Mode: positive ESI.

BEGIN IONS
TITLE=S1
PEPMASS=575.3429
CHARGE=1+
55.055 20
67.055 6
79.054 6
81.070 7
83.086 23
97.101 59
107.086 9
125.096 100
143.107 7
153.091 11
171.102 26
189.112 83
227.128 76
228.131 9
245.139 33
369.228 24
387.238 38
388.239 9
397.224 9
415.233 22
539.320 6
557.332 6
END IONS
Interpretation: Best ion formula, uncertain: C29H51O11+. RT = 217 s.
Peak formulas, by exact mass: m/z 557.332 C29H49O10+ (loss of H2O) | m/z 539.320 C29H47O9+ (loss of 2 H2O) | m/z 415.233 C21H35O8+ | m/z 397.224 C21H33O7+ | m/z 387.238 C20H35O7+ | m/z 369.228 C20H33O6+ | m/z 245.139 C12H21O5+ | m/z 227.128 C12H19O4+ | m/z 189.112 C9H17O4+ | m/z 171.102 C9H15O3+ | m/z 153.091 C9H13O2+ | m/z 143.107 C8H15O2+ | m/z 125.096 C8H13O+ | m/z 107.086 C8H11+ | m/z 97.101 C7H13+ | m/z 83.086 C6H11+ | m/z 81.070 C6H9+ | m/z 79.054 C6H7+ | m/z 67.055 C5H7+ | m/z 55.055 C4H7+

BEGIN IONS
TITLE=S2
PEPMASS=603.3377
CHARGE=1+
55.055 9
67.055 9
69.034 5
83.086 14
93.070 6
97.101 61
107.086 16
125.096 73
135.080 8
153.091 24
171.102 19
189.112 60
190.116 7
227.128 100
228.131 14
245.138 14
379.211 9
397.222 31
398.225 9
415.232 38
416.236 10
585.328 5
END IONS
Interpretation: Best ion formula, uncertain: C30H51O12+. RT = 219 s.
Peak formulas, by exact mass: m/z 585.328 C30H49O11+ (loss of H2O) | m/z 415.232 C21H35O8+ | m/z 397.222 C21H33O7+ | m/z 379.211 C21H31O6+ | m/z 245.138 C12H21O5+ | m/z 227.128 C12H19O4+ | m/z 189.112 C9H17O4+ | m/z 171.102 C9H15O3+ | m/z 153.091 C9H13O2+ | m/z 135.080 C9H11O+ | m/z 125.096 C8H13O+ | m/z 107.086 C8H11+ | m/z 97.101 C7H13+ | m/z 93.070 C7H9+ | m/z 83.086 C6H11+ | m/z 69.034 C4H5O+ | m/z 67.055 C5H7+ | m/z 55.055 C4H7+

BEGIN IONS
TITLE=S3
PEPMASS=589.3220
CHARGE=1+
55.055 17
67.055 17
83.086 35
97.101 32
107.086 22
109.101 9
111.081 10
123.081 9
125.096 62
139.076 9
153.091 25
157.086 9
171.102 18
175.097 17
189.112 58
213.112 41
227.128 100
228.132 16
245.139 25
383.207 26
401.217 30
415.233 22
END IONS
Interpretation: Best ion formula, uncertain: C29H49O12+. RT = 213 s.
Peak formulas, by exact mass: m/z 415.233 C21H35O8+ | m/z 401.217 C20H33O8+ | m/z 383.207 C20H31O7+ | m/z 245.139 C12H21O5+ | m/z 227.128 C12H19O4+ | m/z 213.112 C11H17O4+ | m/z 189.112 C9H17O4+ | m/z 175.097 C8H15O4+ | m/z 171.102 C9H15O3+ | m/z 157.086 C8H13O3+ | m/z 153.091 C9H13O2+ | m/z 139.076 C8H11O2+ | m/z 125.096 C8H13O+ | m/z 123.081 C8H11O+ | m/z 111.081 C7H11O+ | m/z 109.101 C8H13+ | m/z 107.086 C8H11+ | m/z 97.101 C7H13+ | m/z 83.086 C6H11+ | m/z 67.055 C5H7+ | m/z 55.055 C4H7+

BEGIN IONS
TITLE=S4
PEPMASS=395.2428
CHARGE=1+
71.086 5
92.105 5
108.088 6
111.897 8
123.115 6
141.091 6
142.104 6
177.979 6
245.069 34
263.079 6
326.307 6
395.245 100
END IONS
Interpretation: Best ion formula, uncertain: C22H35O6+. This scan alone may not settle the call. RT = 211 s

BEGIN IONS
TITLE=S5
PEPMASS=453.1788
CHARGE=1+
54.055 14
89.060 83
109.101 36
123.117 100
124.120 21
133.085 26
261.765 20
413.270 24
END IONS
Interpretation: Fragments with one fitting formula: 123.117 C9H15+, 109.101 C8H13+, 89.060 C4H9O2+. Often a marker: 89.060 (polyethylene glycol unit); isomers are possible. Ranked ion formulas (unconfirmed): C19H33O10S+ (63% of fragment height). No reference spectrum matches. RT = 213 s

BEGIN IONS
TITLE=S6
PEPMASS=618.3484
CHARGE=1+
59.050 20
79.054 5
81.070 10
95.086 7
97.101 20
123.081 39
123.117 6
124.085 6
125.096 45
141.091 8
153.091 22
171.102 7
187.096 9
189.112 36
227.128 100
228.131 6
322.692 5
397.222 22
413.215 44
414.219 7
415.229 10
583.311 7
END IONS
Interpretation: Fragments with one fitting formula: 171.102 C9H15O3+, 123.117 C9H15+, 123.081 C8H11O+, 97.101 C7H13+, 95.086 C7H11+, 81.070 C6H9+, 59.050 C3H7O+. No formula scored well. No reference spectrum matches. RT = 215 s

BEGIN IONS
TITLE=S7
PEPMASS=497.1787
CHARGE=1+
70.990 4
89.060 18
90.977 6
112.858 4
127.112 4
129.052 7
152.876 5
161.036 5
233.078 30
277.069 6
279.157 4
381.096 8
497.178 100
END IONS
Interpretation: Ion C25H30NaO9+, likely [M+Na]+ of C25H30O9; structure open. This scan alone may not settle the call. RT = 217 s.
Peak formulas, by exact mass: m/z 497.178 C25H30NaO9+ (precursor) | m/z 381.096 C19H18NaO7+ | m/z 279.157 C14H24NaO4+ | m/z 233.078 C11H14NaO4+ | m/z 129.052 C4H10NaO3+ | m/z 127.112 C8H15O+ | m/z 89.060 C4H9O2+

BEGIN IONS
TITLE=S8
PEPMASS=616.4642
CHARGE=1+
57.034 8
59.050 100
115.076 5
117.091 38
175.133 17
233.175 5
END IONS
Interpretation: Likely PPG (10), CC(O)COC(C)COC(C)COC(C)COC(C)COC(C)COC(C)COC(C)COC(C)COC(C)CO (C30H62O11, [M+NH4]+). Likely class: Organooxygen compounds. RT = 211 s.
Peak formulas, by exact mass: m/z 233.175 C12H25O4+ | m/z 175.133 C9H19O3+ | m/z 117.091 C6H13O2+ | m/z 115.076 C6H11O2+ | m/z 59.050 C3H7O+ | m/z 57.034 C3H5O+
Chance of each structure for C30H62O11 [M+NH4]+: 0.81 PPG (10), CC(O)COC(C)COC(C)COC(C)COC(C)COC(C)COC(C)COC(C)COC(C)COC(C)CO | 0.06 CC(O)COC(C)COC(C)COC(C)COC(C)COCC(C)OCC(C)OCC(C)OCC(C)OCC(C)O | 0.13 something else

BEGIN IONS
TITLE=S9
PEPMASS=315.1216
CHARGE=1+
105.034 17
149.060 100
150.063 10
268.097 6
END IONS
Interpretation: Likely Diethylene glycol dibenzoate, O=C(OCCOCCOC(=O)c1ccccc1)c1ccccc1 (C18H18O5, [M+H]+). RT = 216 s.
Peak formulas, by exact mass: m/z 149.060 C9H9O2+ (*CCOC(=O)c1ccccc1) | m/z 105.034 C7H5O+ benzoyl
Chance of each structure for C18H18O5 [M+H]+: 0.84 Diethylene glycol dibenzoate, O=C(OCCOCCOC(=O)c1ccccc1)c1ccccc1 | 0.16 something else

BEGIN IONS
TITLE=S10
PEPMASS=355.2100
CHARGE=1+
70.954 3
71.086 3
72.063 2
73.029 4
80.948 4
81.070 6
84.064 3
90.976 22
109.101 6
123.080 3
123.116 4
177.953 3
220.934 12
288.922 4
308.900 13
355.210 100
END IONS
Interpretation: Fragments with one fitting formula: 123.116 C9H15+, 109.101 C8H13+, 81.070 C6H9+, 73.029 C3H5O2+, 71.086 C5H11+. No formula scored well. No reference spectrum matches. RT = 217 s

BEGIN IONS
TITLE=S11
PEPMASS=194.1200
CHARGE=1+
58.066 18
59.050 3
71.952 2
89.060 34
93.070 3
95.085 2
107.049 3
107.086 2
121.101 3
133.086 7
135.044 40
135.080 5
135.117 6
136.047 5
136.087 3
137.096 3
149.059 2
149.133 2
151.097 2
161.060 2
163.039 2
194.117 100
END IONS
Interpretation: Ion C11H16NO2+, likely [M+H]+ of C11H15NO2; structure open. RT = 214 s.
Peak formulas, by exact mass: m/z 194.117 C11H16NO2+ (precursor) | m/z 149.059 C9H9O2+ (loss of C2H7N) | m/z 137.096 C9H13O+ (loss of C2H3NO) | m/z 135.117 C10H15+ (loss of CHNO2) | m/z 135.080 C9H11O+ (loss of C2H5NO) | m/z 135.044 C8H7O2+ (loss of C3H9N) | m/z 121.101 C9H13+ (loss of C2H3NO2) | m/z 107.086 C8H11+ (loss of C3H5NO2) | m/z 107.049 C7H7O+ (loss of C4H9NO) | m/z 95.085 C7H11+ (loss of C4H5NO2) | m/z 93.070 C7H9+ | m/z 59.050 C3H7O+ | m/z 58.066 C3H8N+

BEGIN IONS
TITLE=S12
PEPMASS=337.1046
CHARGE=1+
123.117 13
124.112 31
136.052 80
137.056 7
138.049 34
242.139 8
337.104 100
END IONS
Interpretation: Best ion formula, uncertain: C18H18NaO5+. This scan alone may not settle the call. RT = 215 s

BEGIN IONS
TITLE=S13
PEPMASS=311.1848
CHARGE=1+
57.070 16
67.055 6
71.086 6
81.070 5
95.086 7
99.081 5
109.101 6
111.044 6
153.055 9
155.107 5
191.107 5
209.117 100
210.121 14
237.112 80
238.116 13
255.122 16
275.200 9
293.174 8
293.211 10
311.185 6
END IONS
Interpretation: Ion C17H27O5+, likely [M+H]+ of C17H26O5; structure open. RT = 209 s.
Peak formulas, by exact mass: m/z 311.185 C17H27O5+ (precursor) | m/z 293.174 C17H25O4+ (loss of H2O) | m/z 255.122 C13H19O5+ (loss of C4H8) | m/z 237.112 C13H17O4+ (loss of C4H10O) | m/z 209.117 C12H17O3+ | m/z 191.107 C12H15O2+ | m/z 155.107 C9H15O2+ | m/z 153.055 C8H9O3+ | m/z 111.044 C6H7O2+ | m/z 109.101 C8H13+ | m/z 99.081 C6H11O+ | m/z 95.086 C7H11+ | m/z 81.070 C6H9+ | m/z 71.086 C5H11+ | m/z 67.055 C5H7+ | m/z 57.070 C4H9+

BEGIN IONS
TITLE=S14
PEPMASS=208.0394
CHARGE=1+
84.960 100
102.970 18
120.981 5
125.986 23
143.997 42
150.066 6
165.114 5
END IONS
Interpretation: Probably not a sample metabolite as such: calcium adduct ion, CaC7H10N3O2+. RT = 218 s

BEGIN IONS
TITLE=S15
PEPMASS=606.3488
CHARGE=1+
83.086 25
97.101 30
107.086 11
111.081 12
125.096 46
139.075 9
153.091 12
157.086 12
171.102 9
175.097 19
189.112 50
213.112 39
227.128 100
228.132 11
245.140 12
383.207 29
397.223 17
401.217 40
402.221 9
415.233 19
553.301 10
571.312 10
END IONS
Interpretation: Best ion formula, uncertain: C29H52NO12+. RT = 213 s.
Peak formulas, by exact mass: m/z 571.312 C29H47O11+ (loss of H2O + NH3) | m/z 553.301 C29H45O10+ (loss of 2 H2O + NH3) | m/z 415.233 C21H35O8+ | m/z 401.217 C20H33O8+ | m/z 397.223 C21H33O7+ | m/z 383.207 C20H31O7+ | m/z 245.140 C12H21O5+ | m/z 227.128 C12H19O4+ | m/z 213.112 C11H17O4+ | m/z 189.112 C9H17O4+ | m/z 175.097 C8H15O4+ | m/z 171.102 C9H15O3+ | m/z 157.086 C8H13O3+ | m/z 153.091 C9H13O2+ | m/z 139.075 C8H11O2+ | m/z 125.096 C8H13O+ | m/z 111.081 C7H11O+ | m/z 107.086 C8H11+ | m/z 97.101 C7H13+ | m/z 83.086 C6H11+

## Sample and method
Acquired on: Q Exactive
Sample: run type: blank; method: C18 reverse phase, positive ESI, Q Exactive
